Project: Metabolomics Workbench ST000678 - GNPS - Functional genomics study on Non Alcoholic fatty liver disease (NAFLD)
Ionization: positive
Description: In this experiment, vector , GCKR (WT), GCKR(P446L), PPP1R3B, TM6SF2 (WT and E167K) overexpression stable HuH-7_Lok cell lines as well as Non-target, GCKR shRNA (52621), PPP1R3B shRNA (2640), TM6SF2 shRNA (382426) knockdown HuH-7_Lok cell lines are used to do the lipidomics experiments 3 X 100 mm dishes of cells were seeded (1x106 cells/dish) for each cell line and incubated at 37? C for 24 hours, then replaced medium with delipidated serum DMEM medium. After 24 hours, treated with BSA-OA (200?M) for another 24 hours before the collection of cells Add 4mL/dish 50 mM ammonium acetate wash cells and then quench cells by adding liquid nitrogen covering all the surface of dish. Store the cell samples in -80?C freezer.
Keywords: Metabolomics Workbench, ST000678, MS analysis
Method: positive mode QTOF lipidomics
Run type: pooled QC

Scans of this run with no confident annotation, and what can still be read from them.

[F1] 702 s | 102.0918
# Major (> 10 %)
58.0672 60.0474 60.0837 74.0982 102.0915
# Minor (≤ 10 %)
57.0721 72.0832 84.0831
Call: Ion formula probably C5H12NO+.

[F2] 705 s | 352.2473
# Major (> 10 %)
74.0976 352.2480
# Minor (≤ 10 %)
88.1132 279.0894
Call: The ion is C20H34NO4+. A better scan would help confirm this.

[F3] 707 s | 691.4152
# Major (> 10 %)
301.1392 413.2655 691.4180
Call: Ion formula probably C40H60NaO8+. A better scan would help confirm this. Estimated probability 0.76.
Peak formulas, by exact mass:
- 301.1392: C16H22NaO4+
- 413.2655: C24H38NaO4+
- 691.4180: C40H60NaO8+ (precursor)

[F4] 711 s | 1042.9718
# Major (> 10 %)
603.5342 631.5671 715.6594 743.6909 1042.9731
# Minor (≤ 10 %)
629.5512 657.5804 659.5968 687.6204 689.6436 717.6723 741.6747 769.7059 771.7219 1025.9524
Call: Ion formula probably C67H128NO6+.
Peak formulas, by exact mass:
- 603.5342: C39H71O4+
- 629.5512: C41H73O4+
- 631.5671: C41H75O4+
- 657.5804: C43H77O4+
- 659.5968: C43H79O4+
- 689.6436: C45H85O4+
- 715.6594: C47H87O4+
- 717.6723: C47H89O4+
- 743.6909: C49H91O4+
- 771.7219: C51H95O4+
- 1042.9731: C67H128NO6+ (precursor)

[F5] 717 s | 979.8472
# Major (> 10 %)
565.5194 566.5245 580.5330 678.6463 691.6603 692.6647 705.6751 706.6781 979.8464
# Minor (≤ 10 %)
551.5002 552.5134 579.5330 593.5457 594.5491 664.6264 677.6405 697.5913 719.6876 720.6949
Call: Ion formula probably C62H111N2O6+. Another ion of the same compound would help confirm this. Estimated probability 0.62.
Peak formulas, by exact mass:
- 551.5002: C35H67O4+
- 552.5134: C38H66NO+
- 565.5194: C36H69O4+
- 579.5330: C37H71O4+
- 580.5330: C39H68N2O+•
- 594.5491: C40H70N2O+•
- 677.6405: C44H85O4+
- 691.6603: C45H87O4+
- 705.6751: C46H89O4+
- 719.6876: C47H91O4+
- 979.8464: C62H111N2O6+ (precursor)

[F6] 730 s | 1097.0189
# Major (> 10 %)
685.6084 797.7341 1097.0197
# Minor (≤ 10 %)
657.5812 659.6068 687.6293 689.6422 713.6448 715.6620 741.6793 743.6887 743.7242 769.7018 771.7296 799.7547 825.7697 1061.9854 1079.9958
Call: Ion formula probably C71H134NO6+. Estimated probability 0.57.
Peak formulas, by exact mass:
- 657.5812: C43H77O4+
- 687.6293: C45H83O4+
- 689.6422: C45H85O4+
- 713.6448: C47H85O4+
- 715.6620: C47H87O4+
- 743.6887: C49H91O4+
- 743.7242: C50H95O3+
- 797.7341: C53H97O4+
- 799.7547: C53H99O4+
- 825.7697: C55H101O4+
- 1061.9854: C71H129O5+ (H2O + NH3 lost)
- 1079.9958: C71H131O6+ (NH3 lost)
- 1097.0197: C71H134NO6+ (precursor)

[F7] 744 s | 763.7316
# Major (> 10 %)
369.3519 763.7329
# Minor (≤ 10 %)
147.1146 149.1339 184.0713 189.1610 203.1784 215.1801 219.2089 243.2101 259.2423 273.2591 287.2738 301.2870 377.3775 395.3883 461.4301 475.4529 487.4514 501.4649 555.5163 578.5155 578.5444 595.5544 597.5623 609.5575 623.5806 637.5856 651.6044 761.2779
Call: Likely the lipid CE 26:1 (C53H94O2, [M+H]+). Estimated probability 0.83.
Peak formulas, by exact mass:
- 287.2738: C21H35+
- 369.3519: C27H45+
- 377.3775: C26H49O+
- 395.3883: C26H51O2+
- 475.4529: C32H59O2+
- 487.4514: C33H59O2+
- 555.5163: C38H67O2+
- 763.7329: C53H95O2+ (precursor)
